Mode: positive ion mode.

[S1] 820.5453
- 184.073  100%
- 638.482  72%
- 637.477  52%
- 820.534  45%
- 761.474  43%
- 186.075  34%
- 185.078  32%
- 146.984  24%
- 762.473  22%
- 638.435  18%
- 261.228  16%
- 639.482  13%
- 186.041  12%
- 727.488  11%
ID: Best ion formula, uncertain: C44H80NNaO9P+. Likely class: Glycerophospholipids. Retention time: 478 s.
Peak assignments: m/z 146.984 C4H4O4P+ | m/z 761.474 C41H71NaO9P+ loss of C3H9N

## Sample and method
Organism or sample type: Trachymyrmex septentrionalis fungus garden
Acquired on: maXis
Material: fungus garden
Extract: DCM:MeOH 2:1
Method: C18 UHPLC, maXis Q-TOF ESI
Dataset: 20180213 NSF FGA metadata MassIVE
